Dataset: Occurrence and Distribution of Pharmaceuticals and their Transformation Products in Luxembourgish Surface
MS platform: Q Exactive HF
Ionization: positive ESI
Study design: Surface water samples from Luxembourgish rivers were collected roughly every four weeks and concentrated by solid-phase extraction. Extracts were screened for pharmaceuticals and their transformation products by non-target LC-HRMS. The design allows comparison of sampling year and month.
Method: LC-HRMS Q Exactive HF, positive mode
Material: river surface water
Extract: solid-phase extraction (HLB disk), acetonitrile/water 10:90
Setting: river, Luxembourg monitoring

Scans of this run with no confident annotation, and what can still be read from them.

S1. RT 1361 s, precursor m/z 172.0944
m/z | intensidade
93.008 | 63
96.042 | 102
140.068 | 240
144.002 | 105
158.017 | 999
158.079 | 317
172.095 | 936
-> Likely magnesium adduct ion: MgC7H16O3+. Estimated probability 0.76.

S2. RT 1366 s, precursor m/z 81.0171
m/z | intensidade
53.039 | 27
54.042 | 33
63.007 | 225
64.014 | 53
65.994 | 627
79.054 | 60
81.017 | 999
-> Precursor loses H2O to 63.007.

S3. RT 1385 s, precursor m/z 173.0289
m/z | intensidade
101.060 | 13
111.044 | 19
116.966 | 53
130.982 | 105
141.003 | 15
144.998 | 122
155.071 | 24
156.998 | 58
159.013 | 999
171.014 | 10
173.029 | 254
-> Precursor loses C2H4 to 144.998, C3H6 to 130.982.

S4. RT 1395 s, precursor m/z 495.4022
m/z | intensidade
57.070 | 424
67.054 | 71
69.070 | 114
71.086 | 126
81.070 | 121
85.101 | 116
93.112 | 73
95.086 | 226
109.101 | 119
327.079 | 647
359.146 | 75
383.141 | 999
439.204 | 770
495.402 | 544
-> By mass alone: 109.101 C8H13+, 95.086 C7H11+, 85.101 C6H13+, 81.070 C6H9+, 71.086 C5H11+, 69.070 C5H9+, 67.054 C5H7+, 57.070 C4H9+.

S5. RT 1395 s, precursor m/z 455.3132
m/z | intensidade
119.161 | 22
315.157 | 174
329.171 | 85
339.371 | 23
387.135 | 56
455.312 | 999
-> Best ion formula, uncertain: C27H44NaO4+.

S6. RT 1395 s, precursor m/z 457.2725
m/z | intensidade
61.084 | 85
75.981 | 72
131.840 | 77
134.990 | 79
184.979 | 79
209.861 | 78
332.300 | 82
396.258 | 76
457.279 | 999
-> Best ion formula, uncertain: C26H42KO4+. Another ion of the same compound would help confirm this.

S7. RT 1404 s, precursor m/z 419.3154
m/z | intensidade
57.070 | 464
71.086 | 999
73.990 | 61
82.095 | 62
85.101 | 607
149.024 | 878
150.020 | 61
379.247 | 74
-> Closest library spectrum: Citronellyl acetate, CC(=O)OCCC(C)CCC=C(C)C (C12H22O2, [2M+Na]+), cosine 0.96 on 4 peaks; too weak to name it. Formula candidates: C26H43O4+, score 0.83. If C26H43O4+: peaks explained: 149.024 C8H5O3+, 85.101 C6H13+, 71.086 C5H11+, 57.070 C4H9+.

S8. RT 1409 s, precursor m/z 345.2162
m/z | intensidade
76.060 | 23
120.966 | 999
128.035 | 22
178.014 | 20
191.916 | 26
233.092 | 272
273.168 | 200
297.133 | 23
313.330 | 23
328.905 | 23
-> Best ion formula, uncertain: C16H35NaO4P+. Another ion of the same compound would help confirm this.

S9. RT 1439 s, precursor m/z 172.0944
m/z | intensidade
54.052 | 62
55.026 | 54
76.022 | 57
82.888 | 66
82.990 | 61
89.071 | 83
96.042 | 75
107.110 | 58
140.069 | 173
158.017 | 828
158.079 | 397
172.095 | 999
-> Likely magnesium adduct ion: MgC7H16O3+. Estimated probability 0.76.

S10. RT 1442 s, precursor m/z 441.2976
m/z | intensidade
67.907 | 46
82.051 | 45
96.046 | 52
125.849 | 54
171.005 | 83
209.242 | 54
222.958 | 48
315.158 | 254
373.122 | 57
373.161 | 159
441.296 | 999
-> [M+Na]+ of C26H42O4; a weak lead is Diisononyl phthalate, CC(C)CCCCCCOC(=O)c1ccccc1C(=O)OCCCCCCC(C)C or something close to it.

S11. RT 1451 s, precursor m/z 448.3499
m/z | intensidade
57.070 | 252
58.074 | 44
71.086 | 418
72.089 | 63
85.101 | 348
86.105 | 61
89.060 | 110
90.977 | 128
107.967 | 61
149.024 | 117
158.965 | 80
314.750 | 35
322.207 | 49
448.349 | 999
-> Tentatively DINCH, CC(C)CCCCCCOC(=O)C1CCCCC1C(=O)OCCCCCCC(C)C (C26H48O4, [M+Na]+). What was isolated is the M+1 isotope of that ion. Estimated probability 0.52.

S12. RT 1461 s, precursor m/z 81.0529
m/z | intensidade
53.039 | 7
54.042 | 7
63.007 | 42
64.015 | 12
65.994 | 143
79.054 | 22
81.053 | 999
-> No annotation.

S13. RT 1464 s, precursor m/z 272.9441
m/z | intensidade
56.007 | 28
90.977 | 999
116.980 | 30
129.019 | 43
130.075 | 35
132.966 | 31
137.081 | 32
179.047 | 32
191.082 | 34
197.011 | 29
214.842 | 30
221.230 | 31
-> Best ion formula, uncertain: C9H6O4PS2+.

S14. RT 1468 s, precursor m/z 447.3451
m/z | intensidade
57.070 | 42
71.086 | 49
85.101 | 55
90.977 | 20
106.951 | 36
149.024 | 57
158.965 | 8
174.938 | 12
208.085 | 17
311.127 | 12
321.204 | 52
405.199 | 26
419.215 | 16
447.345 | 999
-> Best ion formula, uncertain: C26H48NaO4+.

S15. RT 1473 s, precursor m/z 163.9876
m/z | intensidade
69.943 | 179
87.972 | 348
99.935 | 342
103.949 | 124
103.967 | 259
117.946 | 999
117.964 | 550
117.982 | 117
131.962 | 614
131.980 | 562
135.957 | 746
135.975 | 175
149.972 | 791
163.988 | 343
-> Reads as inorganic or metal-containing ion. Estimated probability 0.80.
